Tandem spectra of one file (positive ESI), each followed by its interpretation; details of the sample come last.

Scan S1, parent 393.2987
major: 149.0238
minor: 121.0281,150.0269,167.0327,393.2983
Likely formula C22H42O4 ([M+Na]+, ion C22H42NaO4+). RT 9.1 min.

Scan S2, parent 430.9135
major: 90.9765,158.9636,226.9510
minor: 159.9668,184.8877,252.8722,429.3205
Reads as salt cluster ion (C6H6O12Na7+). RT 9.5 min.

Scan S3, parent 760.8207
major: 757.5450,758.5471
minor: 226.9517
Reads as salt cluster ion (C10H10O20ClNa12+). A better scan would help confirm this. RT 9.7 min.

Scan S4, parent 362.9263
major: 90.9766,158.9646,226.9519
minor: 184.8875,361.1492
Reads as inorganic or metal-containing ion. RT 9.8 min.

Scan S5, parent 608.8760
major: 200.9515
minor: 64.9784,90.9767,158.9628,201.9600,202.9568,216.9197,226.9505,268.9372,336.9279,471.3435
Reads as inorganic or metal-containing ion. RT 9.9 min.

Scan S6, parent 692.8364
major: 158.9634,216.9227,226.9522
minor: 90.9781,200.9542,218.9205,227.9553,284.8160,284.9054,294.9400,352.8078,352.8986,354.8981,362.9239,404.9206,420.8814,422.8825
Reads as inorganic or metal-containing ion. RT 9.9 min.

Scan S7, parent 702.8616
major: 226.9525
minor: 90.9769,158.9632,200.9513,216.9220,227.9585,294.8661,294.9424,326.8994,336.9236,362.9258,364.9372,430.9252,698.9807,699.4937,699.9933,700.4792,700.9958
Reads as salt cluster ion (C10O10F15Na6+). A better scan would help confirm this. RT 9.9 min.

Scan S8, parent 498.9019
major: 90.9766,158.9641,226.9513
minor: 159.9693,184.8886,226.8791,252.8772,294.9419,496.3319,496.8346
Reads as salt cluster ion (C7H3O10F6Na6+). RT 9.9 min.

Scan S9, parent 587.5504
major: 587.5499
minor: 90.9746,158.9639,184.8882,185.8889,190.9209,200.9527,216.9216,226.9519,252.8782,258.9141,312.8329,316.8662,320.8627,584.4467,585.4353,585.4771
Reads as inorganic or metal-containing ion. A better scan would help confirm this. RT 10.0 min.

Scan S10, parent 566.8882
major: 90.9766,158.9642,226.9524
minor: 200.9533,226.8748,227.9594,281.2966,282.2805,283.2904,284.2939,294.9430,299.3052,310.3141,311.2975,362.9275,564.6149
Reads as inorganic or metal-containing ion. RT 10.1 min.

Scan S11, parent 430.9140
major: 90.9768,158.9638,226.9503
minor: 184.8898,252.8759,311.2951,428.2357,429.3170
Reads as salt cluster ion (C6H6O12Na7+). RT 10.1 min.

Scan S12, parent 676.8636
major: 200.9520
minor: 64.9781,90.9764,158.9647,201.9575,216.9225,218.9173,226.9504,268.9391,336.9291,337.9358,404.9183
Reads as inorganic or metal-containing ion. RT 10.1 min.

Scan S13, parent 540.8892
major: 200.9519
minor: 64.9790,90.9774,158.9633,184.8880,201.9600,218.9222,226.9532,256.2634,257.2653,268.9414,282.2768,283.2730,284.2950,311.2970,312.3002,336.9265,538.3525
Reads as inorganic or metal-containing ion. RT 10.2 min.

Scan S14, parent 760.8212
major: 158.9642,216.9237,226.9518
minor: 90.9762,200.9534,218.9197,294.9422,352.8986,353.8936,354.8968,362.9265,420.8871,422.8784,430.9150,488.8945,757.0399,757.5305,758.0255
Reads as salt cluster ion (C10H10O20ClNa12+). RT 10.3 min.

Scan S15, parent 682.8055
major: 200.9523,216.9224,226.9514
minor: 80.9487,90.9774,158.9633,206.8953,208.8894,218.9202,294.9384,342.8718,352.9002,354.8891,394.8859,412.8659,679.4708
Reads as inorganic or metal-containing ion. RT 10.3 min.

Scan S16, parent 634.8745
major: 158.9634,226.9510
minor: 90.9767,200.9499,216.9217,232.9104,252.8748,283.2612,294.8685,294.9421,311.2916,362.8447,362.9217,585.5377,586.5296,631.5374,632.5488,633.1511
Reads as inorganic or metal-containing ion. RT 10.3 min.

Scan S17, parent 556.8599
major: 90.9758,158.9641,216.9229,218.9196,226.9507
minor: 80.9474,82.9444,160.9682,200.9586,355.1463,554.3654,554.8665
Reads as inorganic or metal-containing ion. RT 10.3 min.

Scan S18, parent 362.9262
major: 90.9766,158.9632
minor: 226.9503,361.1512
Reads as inorganic or metal-containing ion. RT 10.4 min.

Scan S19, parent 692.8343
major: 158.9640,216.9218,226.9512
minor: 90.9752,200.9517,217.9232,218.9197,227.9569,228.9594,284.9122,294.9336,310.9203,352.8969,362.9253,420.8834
Reads as inorganic or metal-containing ion. RT 10.4 min.

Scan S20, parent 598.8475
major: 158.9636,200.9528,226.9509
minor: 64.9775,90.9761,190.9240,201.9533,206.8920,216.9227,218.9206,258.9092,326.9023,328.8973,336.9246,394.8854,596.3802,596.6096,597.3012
Reads as inorganic or metal-containing ion. RT 10.4 min.

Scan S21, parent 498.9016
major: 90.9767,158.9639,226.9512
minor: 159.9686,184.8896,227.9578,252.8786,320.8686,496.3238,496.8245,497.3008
Reads as salt cluster ion (C7H3O10F6Na6+). RT 10.5 min.

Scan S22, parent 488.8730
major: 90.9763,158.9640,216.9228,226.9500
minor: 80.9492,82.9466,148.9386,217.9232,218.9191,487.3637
Reads as inorganic or metal-containing ion. RT 10.5 min.

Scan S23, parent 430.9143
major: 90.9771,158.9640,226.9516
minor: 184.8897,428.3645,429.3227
Reads as salt cluster ion (C6H6O12Na7+). RT 10.6 min.

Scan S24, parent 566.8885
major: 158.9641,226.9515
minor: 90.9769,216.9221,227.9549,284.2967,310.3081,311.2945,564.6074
Reads as inorganic or metal-containing ion. RT 10.6 min.

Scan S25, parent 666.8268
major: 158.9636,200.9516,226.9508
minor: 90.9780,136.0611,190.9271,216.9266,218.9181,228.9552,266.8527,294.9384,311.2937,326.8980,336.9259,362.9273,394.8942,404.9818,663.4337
Reads as inorganic or metal-containing ion. RT 10.7 min.

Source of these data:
Source given for the study: Marine Sediment
MS platform: impact
Method: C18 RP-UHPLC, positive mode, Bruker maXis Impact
Extract: 50% methanol
Material: marine reef sediment
Data set: SEED Sediment Samples Dec 2018
Tags: Marine Sediment, Reef, Soil
Accession: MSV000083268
